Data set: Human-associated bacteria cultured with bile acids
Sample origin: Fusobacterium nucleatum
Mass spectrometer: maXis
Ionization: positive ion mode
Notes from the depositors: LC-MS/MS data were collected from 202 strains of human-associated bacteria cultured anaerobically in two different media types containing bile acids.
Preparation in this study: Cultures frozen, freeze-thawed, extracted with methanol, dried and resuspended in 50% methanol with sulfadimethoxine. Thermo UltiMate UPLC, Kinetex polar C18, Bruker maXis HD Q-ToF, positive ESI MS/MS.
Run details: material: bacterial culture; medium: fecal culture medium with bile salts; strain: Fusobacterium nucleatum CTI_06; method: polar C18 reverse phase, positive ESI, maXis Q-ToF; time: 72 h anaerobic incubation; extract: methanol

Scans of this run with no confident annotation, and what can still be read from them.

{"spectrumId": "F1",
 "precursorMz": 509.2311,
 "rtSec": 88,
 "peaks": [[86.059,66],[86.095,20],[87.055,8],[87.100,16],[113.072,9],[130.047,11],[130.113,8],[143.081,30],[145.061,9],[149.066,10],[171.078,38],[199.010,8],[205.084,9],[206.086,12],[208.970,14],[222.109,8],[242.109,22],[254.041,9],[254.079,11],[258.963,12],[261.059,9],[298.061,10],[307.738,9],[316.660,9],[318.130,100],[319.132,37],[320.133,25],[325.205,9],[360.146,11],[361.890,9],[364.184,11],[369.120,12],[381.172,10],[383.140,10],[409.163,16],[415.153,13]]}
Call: Low-mass fragments fit 143.081 C6H11N2O2+, 113.072 C5H9N2O+, 87.055 C3H7N2O+.

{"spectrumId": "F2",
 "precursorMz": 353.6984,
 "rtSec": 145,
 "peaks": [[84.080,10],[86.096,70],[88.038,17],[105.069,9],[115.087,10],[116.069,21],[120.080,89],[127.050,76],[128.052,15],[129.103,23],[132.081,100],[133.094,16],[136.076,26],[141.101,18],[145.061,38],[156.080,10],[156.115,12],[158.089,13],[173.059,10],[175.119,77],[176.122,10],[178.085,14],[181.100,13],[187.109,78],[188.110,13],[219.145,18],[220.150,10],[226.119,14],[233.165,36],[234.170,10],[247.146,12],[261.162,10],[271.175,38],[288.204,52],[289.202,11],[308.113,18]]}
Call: Low-mass fragments fit 145.061 C5H9N2O3+, 132.081 C9H10N+, 129.103 C6H13N2O+, 127.050 C5H7N2O2+, 115.087 C5H11N2O+, 105.069 C8H9+, 86.096 C5H12N+, 84.080 C5H10N+.

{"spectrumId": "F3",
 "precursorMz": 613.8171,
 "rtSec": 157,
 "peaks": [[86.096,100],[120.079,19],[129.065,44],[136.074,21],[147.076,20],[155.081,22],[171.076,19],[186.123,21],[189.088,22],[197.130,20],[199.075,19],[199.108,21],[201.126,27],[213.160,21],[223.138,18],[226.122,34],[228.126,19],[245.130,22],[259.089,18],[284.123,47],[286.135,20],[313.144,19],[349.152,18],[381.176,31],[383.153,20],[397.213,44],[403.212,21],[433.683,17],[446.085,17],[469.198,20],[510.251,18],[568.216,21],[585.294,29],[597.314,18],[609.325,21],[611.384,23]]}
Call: Low-mass fragments fit 171.076 C7H11N2O3+, 147.076 C5H11N2O3+, 86.096 C5H12N+.
